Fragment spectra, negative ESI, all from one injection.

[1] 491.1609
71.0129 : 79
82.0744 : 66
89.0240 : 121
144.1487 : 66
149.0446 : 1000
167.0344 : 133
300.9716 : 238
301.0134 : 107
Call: Ion formula probably C17H31O16-. A better scan would help confirm this. RT = 1.6 min Energy setting: 40.

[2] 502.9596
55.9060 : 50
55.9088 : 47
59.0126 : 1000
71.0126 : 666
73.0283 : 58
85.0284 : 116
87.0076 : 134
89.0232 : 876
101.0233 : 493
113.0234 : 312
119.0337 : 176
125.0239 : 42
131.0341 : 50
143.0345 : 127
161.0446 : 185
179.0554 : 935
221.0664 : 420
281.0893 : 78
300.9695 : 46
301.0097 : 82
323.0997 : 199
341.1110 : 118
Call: Unknown. The spectrum may be mixed. RT = 1.7 min Energy setting: 40.

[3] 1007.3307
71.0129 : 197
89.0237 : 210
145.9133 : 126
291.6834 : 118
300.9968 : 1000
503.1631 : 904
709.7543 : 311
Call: The ion at 503.1631 would be the monomer if this is a proton-bound dimer. RT = 1.7 min Energy setting: 40.

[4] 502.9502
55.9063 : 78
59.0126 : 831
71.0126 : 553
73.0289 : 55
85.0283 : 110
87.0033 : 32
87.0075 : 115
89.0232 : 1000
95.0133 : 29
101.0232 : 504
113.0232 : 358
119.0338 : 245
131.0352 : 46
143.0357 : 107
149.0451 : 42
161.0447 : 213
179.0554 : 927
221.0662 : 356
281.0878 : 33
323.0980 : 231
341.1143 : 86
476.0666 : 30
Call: Unassigned. The spectrum may be mixed. RT = 1.6 min Energy setting: 40.

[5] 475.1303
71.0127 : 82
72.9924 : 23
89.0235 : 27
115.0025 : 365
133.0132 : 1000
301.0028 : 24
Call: Fragment formulas: 133.0132 C4H5O5-, 115.0025 C4H3O4-, 71.0127 C3H3O2-. Ion formula probably C16H27O16-. RT = 1.7 min Energy setting: 40.

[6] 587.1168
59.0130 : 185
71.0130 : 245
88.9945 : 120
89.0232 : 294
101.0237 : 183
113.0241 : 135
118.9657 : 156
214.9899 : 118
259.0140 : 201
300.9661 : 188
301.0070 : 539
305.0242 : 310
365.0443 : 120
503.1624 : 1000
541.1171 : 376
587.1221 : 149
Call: No annotation. RT = 1.6 min Energy setting: 40.

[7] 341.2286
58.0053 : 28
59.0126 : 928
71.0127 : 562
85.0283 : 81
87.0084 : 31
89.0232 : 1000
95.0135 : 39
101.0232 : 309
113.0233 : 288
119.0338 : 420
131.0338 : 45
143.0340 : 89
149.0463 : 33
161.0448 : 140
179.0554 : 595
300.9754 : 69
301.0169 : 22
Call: Not annotated. The spectrum may be mixed. RT = 1.7 min Energy setting: 40.

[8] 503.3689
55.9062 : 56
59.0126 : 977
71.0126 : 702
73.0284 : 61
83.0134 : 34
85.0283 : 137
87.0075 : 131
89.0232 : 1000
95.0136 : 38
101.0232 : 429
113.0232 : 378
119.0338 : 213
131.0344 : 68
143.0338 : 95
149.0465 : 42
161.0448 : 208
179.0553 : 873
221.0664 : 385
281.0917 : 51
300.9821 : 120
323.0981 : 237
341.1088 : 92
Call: Unknown. The spectrum may be mixed. RT = 1.6 min Energy setting: 40.

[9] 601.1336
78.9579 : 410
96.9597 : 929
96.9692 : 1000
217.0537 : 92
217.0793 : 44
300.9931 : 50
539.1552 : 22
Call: Reads as inorganic or metal-containing ion. A better scan would help confirm this. RT = 1.6 min Energy setting: 40.

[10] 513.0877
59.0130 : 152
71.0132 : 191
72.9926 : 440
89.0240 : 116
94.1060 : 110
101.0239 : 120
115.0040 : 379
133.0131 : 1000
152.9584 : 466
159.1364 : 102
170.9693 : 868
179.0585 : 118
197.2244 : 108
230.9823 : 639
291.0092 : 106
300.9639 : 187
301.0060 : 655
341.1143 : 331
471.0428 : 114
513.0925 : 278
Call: Unknown. RT = 1.7 min Energy setting: 40.

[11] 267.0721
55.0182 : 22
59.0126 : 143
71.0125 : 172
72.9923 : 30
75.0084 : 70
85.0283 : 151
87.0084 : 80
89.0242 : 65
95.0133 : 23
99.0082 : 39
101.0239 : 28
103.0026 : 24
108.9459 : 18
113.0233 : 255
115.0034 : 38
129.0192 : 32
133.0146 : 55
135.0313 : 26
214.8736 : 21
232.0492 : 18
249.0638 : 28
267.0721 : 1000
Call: Precursor loses C6H12O6 to 87.0084. RT = 1.7 min Energy setting: 40.

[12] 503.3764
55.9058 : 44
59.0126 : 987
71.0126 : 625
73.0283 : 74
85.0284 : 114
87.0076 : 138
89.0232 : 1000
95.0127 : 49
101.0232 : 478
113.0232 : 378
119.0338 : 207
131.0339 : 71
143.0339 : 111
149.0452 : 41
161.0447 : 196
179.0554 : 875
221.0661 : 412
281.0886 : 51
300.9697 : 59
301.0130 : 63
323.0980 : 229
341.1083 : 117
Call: Not annotated. The spectrum may be mixed. RT = 1.7 min Energy setting: 40.

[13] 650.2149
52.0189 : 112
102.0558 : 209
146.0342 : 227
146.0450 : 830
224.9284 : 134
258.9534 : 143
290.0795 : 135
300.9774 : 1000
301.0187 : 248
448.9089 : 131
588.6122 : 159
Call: Unknown. RT = 1.6 min Energy setting: 40.

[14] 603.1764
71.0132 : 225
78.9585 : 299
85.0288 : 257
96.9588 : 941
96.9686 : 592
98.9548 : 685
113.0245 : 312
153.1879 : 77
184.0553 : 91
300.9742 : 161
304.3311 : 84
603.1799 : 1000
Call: Not annotated. RT = 1.7 min Energy setting: 40.

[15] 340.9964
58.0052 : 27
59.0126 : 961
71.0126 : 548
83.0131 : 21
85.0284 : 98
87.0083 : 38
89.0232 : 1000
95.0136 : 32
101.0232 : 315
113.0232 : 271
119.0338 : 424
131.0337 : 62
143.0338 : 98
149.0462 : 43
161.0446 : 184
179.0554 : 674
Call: No confident match or formula. The spectrum may be mixed. RT = 1.7 min Energy setting: 40.

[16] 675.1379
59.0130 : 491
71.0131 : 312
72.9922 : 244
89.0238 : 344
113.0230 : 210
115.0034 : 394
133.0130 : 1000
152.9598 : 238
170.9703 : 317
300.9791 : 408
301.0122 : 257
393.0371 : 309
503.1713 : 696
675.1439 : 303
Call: No annotation. RT = 1.6 min Energy setting: 40.

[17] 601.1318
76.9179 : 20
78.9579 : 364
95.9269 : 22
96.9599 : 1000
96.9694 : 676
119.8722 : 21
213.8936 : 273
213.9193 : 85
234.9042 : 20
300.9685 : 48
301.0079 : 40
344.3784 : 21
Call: Reads as inorganic or metal-containing ion. A better scan would help confirm this. RT = 1.7 min Energy setting: 40.

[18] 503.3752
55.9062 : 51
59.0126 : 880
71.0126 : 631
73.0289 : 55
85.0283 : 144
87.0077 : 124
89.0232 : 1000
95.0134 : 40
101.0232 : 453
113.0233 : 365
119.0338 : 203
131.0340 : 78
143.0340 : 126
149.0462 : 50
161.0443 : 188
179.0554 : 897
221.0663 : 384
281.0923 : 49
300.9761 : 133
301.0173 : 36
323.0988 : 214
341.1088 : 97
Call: No annotation. The spectrum may be mixed. RT = 1.7 min Energy setting: 40.

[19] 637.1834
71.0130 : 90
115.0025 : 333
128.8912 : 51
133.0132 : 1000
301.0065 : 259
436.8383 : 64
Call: Ion formula probably C22H37O21-. Another ion of the same compound would help confirm this. RT = 1.7 min Energy setting: 40.

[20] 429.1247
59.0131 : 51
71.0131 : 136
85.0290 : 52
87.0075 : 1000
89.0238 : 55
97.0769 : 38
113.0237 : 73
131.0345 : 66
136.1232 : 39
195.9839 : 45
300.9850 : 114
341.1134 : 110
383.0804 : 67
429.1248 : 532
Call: No confident match or formula. RT = 1.6 min Energy setting: 40.

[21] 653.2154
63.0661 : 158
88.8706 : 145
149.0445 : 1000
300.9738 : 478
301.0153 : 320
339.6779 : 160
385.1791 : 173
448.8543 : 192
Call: Ion formula probably C23H41O21-. Another ion of the same compound would help confirm this. RT = 1.6 min Energy setting: 40.

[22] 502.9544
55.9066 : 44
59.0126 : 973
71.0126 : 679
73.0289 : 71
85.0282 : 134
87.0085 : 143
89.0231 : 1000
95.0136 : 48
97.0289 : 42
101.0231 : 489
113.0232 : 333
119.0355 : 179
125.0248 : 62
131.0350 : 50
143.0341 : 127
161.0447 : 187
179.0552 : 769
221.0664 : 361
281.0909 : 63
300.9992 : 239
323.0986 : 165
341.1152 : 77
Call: No confident match or formula. The spectrum may be mixed. RT = 1.7 min Energy setting: 40.

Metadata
Organism or sample type: Triticum aestivum
Mass spectrometer: Thermo Q Exactive HF-X Orbitrap
Preparation in this study: Grains (100 mg) ground in liquid nitrogen, extracted with 80% methanol, diluted to 53% methanol. Hypersil Gold C18 column, 12-min gradient, Q Exactive HF-X, positive and negative polarity.
Run details: material: grain; method: negative polarity, C18; strain: Zhoumai 22; extract: 80% methanol; chromatography: Reversed phase; Thermo Hypersil GOLD C18 (100 x 2.1mm, 1.9um)
Data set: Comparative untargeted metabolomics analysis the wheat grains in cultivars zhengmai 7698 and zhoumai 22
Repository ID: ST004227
